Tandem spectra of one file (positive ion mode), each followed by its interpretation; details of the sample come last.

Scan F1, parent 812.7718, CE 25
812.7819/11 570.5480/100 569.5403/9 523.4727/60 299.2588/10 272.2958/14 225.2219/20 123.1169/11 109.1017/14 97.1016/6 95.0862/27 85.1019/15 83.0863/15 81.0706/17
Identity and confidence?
Fragments with one fitting formula: 123.1169 C9H15+, 109.1017 C8H13+, 97.1016 C7H13+, 95.0862 C7H11+, 85.1019 C6H13+, 83.0863 C6H11+, 81.0706 C6H9+. tR 16.3 min.

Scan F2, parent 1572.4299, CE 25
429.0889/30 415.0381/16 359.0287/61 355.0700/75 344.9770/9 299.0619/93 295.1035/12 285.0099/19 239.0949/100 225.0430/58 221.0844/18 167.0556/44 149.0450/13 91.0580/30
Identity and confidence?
Reads as siloxane background ion. tR 16.5 min.

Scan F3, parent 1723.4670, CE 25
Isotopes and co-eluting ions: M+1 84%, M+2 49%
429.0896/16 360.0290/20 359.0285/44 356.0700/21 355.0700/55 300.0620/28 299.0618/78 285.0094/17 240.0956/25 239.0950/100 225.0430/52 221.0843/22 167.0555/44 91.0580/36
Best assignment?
Reads as siloxane background ion. tR 16.7 min.

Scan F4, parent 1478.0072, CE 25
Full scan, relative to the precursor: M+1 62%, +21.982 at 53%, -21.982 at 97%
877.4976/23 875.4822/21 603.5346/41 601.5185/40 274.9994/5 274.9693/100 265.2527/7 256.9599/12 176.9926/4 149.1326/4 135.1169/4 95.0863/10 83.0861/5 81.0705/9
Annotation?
A weak lead: CL 72:5, C81H148O17P2, [M+Na]+. Much of the strong signal is not assigned to this ion. tR 15.8 min.

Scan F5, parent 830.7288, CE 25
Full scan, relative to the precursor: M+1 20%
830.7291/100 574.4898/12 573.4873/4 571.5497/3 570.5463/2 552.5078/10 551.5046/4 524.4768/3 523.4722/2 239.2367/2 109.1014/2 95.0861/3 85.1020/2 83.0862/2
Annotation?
Tentative composition C51H98NaO6+. What was isolated is the M+1 isotope of that ion. tR 16.6 min.

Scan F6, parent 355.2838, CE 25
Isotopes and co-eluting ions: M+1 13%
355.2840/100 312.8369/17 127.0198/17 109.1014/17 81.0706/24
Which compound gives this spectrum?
Tentative composition C21H39O4+. tR 15.4 min.
Assigned peaks: 355.2840: precursor; 109.1014: C8H13+; 81.0706: C6H9+

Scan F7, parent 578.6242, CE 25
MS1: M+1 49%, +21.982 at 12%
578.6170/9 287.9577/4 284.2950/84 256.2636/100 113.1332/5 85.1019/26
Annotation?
Fragments with one fitting formula: 113.1332 C8H17+, 85.1019 C6H13+. tR 14.7 min.

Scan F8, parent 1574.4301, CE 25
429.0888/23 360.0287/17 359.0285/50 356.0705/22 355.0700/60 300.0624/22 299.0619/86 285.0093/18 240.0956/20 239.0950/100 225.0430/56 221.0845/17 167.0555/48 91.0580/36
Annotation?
Reads as siloxane background ion. tR 16.5 min.

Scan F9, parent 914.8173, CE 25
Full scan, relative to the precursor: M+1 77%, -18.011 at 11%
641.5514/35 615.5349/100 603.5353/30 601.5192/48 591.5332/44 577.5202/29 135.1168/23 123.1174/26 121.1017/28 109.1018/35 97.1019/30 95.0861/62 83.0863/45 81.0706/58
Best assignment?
Composition C58H108NO6+; not identified further. Class: Glycerolipids. tR 16.5 min.
Assigned peaks: 641.5514: C42H73O4+; 577.5202: C37H69O4+; 135.1168: C10H15+; 123.1174: C9H15+; 121.1017: C9H13+; 109.1018: C8H13+; 97.1019: C7H13+; 95.0861: C7H11+; 83.0863: C6H11+; 81.0706: C6H9+

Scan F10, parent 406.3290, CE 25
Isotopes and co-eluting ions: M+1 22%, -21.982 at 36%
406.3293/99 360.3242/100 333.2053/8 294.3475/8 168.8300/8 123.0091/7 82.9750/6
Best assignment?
Tentative composition C23H45NNaO3+. tR 16.5 min.

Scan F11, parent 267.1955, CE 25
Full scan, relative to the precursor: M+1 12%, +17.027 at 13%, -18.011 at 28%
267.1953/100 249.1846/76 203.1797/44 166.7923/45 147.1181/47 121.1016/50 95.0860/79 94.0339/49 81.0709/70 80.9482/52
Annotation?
Tentative composition C16H27O3+. tR 14.7 min.
Assigned peaks: 267.1953: precursor; 203.1797: C15H23+; 147.1181: C11H15+; 121.1016: C9H13+; 95.0860: C7H11+; 81.0709: C6H9+

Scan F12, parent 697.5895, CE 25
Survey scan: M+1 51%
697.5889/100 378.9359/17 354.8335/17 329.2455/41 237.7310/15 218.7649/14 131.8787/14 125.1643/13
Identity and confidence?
Reads as inorganic or metal-containing ion. tR 16.5 min.

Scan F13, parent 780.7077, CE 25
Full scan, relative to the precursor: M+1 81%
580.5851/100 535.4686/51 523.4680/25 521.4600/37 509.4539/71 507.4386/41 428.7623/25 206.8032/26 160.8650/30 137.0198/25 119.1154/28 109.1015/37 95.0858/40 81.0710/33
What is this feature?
Composition C48H94NO6+; not identified further. tR 15.7 min.

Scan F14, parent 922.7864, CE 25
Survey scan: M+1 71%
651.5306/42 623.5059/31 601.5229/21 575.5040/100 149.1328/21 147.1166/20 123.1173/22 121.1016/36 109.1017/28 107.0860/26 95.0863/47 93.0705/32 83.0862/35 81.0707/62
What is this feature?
Composition C59H104NO6+; not identified further. Class: Glycerolipids. tR 15.9 min.
Assigned peaks: 623.5059: C41H67O4+; 601.5229: C39H69O4+; 149.1328: C11H17+; 147.1166: C11H15+; 123.1173: C9H15+; 121.1016: C9H13+; 109.1017: C8H13+; 107.0860: C8H11+; 95.0863: C7H11+; 93.0705: C7H9+; 83.0862: C6H11+; 81.0707: C6H9+

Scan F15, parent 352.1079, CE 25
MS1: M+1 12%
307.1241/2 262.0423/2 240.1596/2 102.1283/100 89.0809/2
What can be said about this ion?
Fragments with one fitting formula: 102.1283 C6H16N+. Candidate ion formulas, none certain: C9H22NO13+ (score 0.09, explains 73%). tR 15.8 min.

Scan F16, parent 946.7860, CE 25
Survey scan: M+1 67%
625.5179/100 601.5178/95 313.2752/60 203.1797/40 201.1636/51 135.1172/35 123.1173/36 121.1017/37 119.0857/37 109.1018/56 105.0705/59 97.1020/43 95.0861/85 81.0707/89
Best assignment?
Composition C61H104NO6+; not identified further. Class: Glycerolipids. tR 15.8 min.
Assigned peaks: 313.2752: C19H37O3+; 203.1797: C15H23+; 135.1172: C10H15+; 123.1173: C9H15+; 121.1017: C9H13+; 119.0857: C9H11+; 109.1018: C8H13+; 105.0705: C8H9+; 97.1020: C7H13+; 95.0861: C7H11+; 81.0707: C6H9+

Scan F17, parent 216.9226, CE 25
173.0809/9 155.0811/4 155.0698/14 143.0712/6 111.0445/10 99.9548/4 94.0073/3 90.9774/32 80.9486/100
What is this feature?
Reads as salt cluster ion (C2H2O4ClNa4+). tR 16.2 min.

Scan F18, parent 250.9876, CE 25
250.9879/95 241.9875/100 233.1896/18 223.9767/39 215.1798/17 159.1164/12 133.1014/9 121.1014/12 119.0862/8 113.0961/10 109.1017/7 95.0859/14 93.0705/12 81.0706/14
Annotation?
Losses from the precursor: HCN to 223.9767. The spectrum may be mixed. tR 16.0 min.

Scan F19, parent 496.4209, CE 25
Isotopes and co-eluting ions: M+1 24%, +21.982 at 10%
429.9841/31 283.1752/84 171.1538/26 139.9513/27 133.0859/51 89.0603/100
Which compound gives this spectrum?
C26H58NO7+; most likely C26H54O7 as [M+NH4]+. No structure assigned. tR 15.1 min.

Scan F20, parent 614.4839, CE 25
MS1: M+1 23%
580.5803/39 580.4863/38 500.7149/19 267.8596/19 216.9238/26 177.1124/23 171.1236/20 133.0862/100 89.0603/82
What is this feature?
[M+NH4]+ of C31H64O10; a weak lead is CCCCCCCCCCCCCOCCOCCOCCOCCOCCOCCOCCOCCOCCO or something close to it. Class: Organooxygen compounds. tR 15.2 min.
Candidates for C31H64O10 [M+NH4]+, with the chance of each: CCCCCCCCCCCCCOCCOCCOCCOCCOCCOCCOCCOCCOCCO: 0.22; CCCCCCCOCCOCCOCCOCCOCCOCCOCCOCCOCCOCCCCCC: 0.03; not listed: 0.75
Assigned peaks: 177.1124: C8H17O4+; 133.0862: C6H13O3+; 89.0603: C4H9O2+

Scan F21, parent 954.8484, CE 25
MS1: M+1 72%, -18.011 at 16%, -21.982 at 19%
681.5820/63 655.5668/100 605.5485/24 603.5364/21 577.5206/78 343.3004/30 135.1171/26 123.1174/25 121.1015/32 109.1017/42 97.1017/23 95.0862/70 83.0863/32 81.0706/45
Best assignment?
Composition C61H112NO6+; not identified further. Class: Glycerolipids. tR 16.7 min.
Assigned peaks: 603.5364: C39H71O4+; 577.5206: C37H69O4+; 343.3004: C24H39O+; 135.1171: C10H15+; 123.1174: C9H15+; 121.1015: C9H13+; 109.1017: C8H13+; 97.1017: C7H13+; 95.0862: C7H11+; 83.0863: C6H11+; 81.0706: C6H9+

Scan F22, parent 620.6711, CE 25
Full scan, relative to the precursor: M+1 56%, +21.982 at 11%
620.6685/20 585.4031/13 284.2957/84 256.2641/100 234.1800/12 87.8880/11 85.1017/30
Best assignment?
Candidate ion formulas, none certain: C42H86NO+ (score 0.79, explains 70%). Under C42H86NO+: fragments: 284.2957 C18H38NO+, 256.2641 C16H34NO+, 85.1017 C6H13+. tR 15.6 min.

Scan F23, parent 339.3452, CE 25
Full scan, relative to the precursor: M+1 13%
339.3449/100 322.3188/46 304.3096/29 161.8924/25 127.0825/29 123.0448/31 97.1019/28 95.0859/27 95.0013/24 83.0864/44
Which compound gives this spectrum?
Composition C22H44NO+; not identified further. What was isolated is the M+1 isotope of that ion. tR 15.9 min.

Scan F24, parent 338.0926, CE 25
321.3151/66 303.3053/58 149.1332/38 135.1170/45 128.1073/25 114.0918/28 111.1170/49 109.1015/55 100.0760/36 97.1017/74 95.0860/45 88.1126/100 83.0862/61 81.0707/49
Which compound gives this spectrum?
Fragments with one fitting formula: 135.1170 C10H15+, 128.1073 C7H14NO+, 114.0918 C6H12NO+, 111.1170 C8H15+, 109.1015 C8H13+, 100.0760 C5H10NO+, 97.1017 C7H13+, 95.0860 C7H11+, 88.1126 C5H14N+, 83.0862 C6H11+, 81.0707 C6H9+. The spectrum may be mixed. tR 16.2 min.

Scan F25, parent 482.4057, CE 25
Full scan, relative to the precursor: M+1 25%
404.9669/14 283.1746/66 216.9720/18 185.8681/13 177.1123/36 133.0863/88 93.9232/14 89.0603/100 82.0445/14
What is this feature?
C25H56NO7+; most likely C25H52O7 as [M+NH4]+. No structure assigned. Class: Organooxygen compounds. A better scan would help confirm this. tR 16.5 min.
Candidates for C25H52O7 [M+NH4]+, with the chance of each: CCCCCCCCCCCCCOCCOCCOCCOCCOCCOCCO: 0.22; CCCCCCCCCCCC(C)OCCOCCOCCOCCOCCOCCO (in silico): 0.06; not listed: 0.72

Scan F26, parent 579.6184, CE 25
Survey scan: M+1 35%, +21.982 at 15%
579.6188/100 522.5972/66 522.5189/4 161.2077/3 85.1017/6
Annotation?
Composition C38H79N2O+; not identified further. tR 15.1 min.

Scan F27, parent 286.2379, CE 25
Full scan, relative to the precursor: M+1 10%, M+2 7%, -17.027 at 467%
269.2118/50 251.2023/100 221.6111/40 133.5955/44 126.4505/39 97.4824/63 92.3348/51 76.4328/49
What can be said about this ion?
Composition C16H32NO3+; not identified further. Much of the strong signal is not assigned to this ion. tR 14.8 min.

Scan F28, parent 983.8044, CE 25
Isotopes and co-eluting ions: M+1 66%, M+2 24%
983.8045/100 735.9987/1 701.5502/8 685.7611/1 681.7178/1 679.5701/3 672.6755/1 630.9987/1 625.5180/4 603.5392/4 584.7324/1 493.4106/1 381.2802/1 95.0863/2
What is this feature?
Tentative composition C63H108NaO6+. tR 16.5 min.
Assigned peaks: 983.8045: precursor; 701.5502: C45H74NaO4+; 685.7611: C49H97+; 679.5701: C45H75O4+; 625.5180: C39H70NaO4+; 603.5392: C39H71O4+; 381.2802: C26H37O2+; 95.0863: C7H11+

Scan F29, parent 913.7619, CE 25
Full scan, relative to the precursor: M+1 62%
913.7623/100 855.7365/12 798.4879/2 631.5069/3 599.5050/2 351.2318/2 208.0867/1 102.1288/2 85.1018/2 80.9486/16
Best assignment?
Tentative composition C59H102NaO5+. Another ion of the same compound would help confirm this. tR 16.6 min.

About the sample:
Organism or sample type: Homo sapiens
Instrument: Thermo Q Exactive Orbitrap
This injection: a blank or control run
Sample metadata: material: renal cancer cells; method: positive ion mode; medium: DMEM with 10% fetal bovine serum; strain: RCC4; extract: methanol-chloroform lipid extraction; genotype: control shRNA (shNC)
Study: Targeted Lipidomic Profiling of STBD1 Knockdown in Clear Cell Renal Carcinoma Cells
